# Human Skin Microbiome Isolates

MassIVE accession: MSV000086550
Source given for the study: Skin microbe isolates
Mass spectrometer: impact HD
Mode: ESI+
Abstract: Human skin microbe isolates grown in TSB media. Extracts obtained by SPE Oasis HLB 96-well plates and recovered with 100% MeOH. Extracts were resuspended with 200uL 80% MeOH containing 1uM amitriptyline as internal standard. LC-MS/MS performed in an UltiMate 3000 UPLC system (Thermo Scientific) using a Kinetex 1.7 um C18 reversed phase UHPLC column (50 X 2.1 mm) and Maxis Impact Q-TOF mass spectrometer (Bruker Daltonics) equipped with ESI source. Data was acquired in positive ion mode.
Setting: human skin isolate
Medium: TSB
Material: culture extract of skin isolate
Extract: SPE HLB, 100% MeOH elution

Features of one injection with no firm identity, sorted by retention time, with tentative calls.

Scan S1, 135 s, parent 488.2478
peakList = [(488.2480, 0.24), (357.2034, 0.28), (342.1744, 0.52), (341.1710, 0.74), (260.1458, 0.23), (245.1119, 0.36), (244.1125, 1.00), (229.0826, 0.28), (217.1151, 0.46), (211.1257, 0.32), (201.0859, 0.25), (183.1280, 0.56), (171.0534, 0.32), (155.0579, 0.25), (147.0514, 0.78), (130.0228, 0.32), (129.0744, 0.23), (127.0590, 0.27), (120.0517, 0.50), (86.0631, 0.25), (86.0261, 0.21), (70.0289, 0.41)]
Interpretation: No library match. Formula: undetermined. By mass alone: 70.0289 C3H4NO+.

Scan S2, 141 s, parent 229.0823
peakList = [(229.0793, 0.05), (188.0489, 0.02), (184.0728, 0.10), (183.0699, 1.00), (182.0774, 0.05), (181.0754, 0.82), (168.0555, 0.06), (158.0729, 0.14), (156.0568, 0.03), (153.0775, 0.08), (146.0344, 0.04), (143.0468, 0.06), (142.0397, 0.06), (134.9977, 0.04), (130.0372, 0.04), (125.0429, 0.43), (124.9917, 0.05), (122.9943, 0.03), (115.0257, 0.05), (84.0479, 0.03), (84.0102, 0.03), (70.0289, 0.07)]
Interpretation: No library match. Formula: undetermined. By mass alone: 153.0775 C6H9N4O+, 70.0289 C3H4NO+.

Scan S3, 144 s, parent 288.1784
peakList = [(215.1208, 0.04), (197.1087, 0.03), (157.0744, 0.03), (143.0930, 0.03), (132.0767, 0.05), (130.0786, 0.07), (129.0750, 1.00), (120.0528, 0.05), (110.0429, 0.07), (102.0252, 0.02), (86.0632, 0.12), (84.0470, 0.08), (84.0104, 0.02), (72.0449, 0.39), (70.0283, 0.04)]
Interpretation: Likely magnesium adduct ion: MgC13H28O5+. (p = 0.64)

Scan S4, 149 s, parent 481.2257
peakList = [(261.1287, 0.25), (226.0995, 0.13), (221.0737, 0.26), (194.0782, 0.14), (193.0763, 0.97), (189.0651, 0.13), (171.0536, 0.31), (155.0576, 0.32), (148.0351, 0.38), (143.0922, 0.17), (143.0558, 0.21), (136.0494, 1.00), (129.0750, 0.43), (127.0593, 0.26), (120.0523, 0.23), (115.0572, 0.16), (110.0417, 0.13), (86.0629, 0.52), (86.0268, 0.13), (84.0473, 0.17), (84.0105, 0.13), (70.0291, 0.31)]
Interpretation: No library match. Formula: undetermined. By mass alone: 143.0922 C5H11N4O+, 70.0291 C3H4NO+.

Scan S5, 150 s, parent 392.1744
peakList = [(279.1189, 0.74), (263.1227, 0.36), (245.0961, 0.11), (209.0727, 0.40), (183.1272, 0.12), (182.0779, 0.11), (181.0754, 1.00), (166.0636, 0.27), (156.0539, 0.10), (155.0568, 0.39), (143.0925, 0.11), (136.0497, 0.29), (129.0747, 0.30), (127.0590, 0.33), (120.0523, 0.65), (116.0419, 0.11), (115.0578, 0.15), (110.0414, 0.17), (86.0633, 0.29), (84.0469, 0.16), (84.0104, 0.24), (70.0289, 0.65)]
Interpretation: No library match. Formula: undetermined. By mass alone: 143.0925 C5H11N4O+, 70.0289 C3H4NO+.

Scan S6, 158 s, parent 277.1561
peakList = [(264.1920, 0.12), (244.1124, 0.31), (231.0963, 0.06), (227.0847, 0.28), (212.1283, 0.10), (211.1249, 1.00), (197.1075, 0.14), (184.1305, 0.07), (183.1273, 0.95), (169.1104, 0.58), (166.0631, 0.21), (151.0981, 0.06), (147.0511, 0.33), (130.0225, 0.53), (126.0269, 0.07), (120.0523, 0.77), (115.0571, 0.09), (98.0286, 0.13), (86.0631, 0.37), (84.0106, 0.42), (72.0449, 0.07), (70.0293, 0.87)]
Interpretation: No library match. Formula: undetermined. By mass alone: 72.0449 C3H6NO+.

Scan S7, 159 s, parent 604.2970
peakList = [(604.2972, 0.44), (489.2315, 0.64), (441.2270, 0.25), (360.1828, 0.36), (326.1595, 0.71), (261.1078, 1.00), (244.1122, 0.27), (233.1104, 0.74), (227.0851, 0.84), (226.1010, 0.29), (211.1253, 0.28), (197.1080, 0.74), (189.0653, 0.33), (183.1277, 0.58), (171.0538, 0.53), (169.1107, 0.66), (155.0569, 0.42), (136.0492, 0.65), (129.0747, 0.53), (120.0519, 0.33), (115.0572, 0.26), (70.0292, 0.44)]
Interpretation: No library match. Formula: undetermined. By mass alone: 70.0292 C3H4NO+.

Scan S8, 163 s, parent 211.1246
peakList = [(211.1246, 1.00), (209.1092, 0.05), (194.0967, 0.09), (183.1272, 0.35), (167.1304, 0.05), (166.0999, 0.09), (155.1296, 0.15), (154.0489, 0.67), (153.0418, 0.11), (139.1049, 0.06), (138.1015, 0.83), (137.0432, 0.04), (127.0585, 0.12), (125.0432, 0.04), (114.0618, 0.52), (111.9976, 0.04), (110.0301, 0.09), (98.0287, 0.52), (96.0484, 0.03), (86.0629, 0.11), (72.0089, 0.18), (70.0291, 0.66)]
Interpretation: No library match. Formula: undetermined. Losses from the precursor: NH3 to 194.0967.

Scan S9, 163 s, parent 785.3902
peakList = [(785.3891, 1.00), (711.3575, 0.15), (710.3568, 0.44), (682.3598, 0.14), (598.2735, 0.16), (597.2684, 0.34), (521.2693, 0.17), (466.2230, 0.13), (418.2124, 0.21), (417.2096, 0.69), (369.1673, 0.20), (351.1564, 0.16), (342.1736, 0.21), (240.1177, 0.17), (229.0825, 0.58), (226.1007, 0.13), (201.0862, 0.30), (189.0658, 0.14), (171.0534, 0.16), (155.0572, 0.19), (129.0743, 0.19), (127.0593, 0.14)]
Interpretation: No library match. Formula: undetermined. Losses from the precursor: C2H5NO2 to 710.3568.

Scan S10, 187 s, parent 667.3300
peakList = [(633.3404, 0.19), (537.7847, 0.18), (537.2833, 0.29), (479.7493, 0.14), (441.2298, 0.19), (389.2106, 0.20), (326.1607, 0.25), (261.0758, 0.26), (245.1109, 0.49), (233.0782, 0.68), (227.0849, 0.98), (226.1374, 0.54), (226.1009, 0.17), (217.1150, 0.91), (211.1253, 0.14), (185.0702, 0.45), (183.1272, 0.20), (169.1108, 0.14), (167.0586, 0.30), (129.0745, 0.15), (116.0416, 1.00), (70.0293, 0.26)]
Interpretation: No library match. Formula: undetermined. Losses from the precursor: H2S to 633.3404. By mass alone: 70.0293 C3H4NO+.

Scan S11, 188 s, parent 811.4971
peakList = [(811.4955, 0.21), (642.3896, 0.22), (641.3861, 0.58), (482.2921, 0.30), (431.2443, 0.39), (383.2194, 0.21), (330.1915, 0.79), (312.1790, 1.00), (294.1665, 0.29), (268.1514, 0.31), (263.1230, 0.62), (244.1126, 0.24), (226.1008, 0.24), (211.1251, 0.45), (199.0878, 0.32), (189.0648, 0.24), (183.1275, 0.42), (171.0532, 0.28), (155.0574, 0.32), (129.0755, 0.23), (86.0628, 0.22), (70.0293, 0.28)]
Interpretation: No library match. Formula: undetermined. By mass alone: 70.0293 C3H4NO+.

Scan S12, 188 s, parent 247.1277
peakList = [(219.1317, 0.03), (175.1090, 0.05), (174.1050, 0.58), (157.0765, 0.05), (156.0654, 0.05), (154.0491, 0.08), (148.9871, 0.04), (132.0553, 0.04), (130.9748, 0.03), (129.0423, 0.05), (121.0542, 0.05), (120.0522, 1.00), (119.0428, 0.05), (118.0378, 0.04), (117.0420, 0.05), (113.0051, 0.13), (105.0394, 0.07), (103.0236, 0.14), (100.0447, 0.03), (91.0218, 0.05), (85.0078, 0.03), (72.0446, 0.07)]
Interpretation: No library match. Formula: undetermined. By mass alone: 156.0654 C7H10NO3+, 72.0446 C3H6NO+.

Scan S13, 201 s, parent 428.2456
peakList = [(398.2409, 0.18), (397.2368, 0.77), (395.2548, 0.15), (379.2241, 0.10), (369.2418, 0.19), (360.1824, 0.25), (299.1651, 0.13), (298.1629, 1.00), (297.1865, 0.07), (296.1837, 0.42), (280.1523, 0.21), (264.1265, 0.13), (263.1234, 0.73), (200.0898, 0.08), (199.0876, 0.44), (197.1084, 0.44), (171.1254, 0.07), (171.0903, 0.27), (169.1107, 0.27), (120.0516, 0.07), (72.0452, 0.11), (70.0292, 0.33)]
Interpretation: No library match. Formula: undetermined. Losses from the precursor: C5H8 to 360.1824. By mass alone: 70.0292 C3H4NO+.

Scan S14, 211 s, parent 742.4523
peakList = [(742.4521, 0.37, "C38H60N7O8+ precursor"), (626.3740, 0.13), (625.3699, 0.32, "C33H49N6O6+"), (597.3745, 0.17, "C32H49N6O5+"), (513.2862, 0.11), (512.2824, 0.27, "C22H38N7O7+"), (484.2870, 0.25, "C21H38N7O6+"), (442.3044, 0.23), (441.3013, 0.83), (399.1946, 0.27, "C27H27O3+"), (371.2007, 0.14, "C26H27O2+"), (324.2169, 0.42, "C18H30NO4+"), (302.1372, 0.22, "C15H18N4O3+•"), (284.1258, 0.23, "C13H14N7O+"), (245.1115, 0.12, "C8H15N5O4+•"), (231.1528, 0.32), (217.1150, 0.12), (212.1285, 0.12), (211.1252, 1.00), (183.1277, 0.73), (155.0572, 0.47, "C5H7N4O2+"), (127.0588, 0.18)]
Interpretation: Ion formula probably C38H60N7O8+. The call may need more than this one scan. (p = 0.52).
Candidates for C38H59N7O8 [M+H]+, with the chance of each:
  0.11 CCC(C)C(NC(=O)C(NC(=O)C1CCCN1C(=O)C(Cc1ccccc1)NC(=O)C1CCCN1C(=O)CN)C(C)CC)C(=O)NC(C(=O)O)C(C)C
  0.06 CCC(C)C(NC(=O)C1CCCN1C(=O)C(Cc1ccccc1)NC(=O)C1CCCN1C(=O)CN)C(=O)NC(CC(C)C)C(=O)NC(C(=O)O)C(C)C
  0.83 something else

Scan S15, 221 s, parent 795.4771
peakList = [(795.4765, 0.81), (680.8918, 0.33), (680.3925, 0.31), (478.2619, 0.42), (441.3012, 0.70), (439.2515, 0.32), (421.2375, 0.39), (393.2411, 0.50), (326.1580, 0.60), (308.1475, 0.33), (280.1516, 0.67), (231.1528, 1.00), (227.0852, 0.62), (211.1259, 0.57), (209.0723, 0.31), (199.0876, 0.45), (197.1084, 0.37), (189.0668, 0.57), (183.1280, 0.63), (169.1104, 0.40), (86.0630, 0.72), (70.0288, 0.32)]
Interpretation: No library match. Formula: undetermined. By mass alone: 70.0288 C3H4NO+.
